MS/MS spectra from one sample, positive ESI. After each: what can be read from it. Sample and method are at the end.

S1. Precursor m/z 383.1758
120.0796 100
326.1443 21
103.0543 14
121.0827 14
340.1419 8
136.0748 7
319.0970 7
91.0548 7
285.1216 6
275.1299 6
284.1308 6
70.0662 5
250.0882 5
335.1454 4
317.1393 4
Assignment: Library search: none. No confident formula. Low-mass fragments fit 103.0543 C8H7+, 91.0548 C7H7+. Retention time: 4.4 min.

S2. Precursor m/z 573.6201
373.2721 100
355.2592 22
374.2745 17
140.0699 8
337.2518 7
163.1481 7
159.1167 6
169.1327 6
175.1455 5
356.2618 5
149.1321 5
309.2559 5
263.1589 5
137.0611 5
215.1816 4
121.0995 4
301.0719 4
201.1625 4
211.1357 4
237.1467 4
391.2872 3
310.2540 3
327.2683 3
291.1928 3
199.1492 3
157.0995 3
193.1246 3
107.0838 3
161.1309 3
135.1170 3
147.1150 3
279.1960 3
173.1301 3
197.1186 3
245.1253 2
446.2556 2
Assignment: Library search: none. No confident formula. Low-mass fragments fit 163.1481 C12H19+, 159.1167 C12H15+, 149.1321 C11H17+. Retention time: 4.5 min.

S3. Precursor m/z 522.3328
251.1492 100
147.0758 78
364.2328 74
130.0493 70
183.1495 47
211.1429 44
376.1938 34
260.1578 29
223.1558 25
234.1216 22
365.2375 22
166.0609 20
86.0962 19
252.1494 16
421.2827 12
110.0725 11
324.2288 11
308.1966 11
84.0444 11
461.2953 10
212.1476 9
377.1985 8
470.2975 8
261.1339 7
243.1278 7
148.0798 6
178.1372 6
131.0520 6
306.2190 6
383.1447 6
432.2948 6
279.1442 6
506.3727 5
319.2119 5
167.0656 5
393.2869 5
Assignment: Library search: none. No confident formula. Low-mass fragments fit 147.0758 C5H11N2O3+, 130.0493 C5H8NO3+, 86.0962 C5H12N+, 84.0444 C4H6NO+. Possible markers: 86.0962 (leucine or isoleucine immonium). Retention time: 4.3 min.

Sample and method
Species: Mus musculus
Mass spectrometer: impact
Method: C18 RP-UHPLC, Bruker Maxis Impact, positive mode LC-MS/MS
Tags: GNPS, Metabolomics, mus musculus
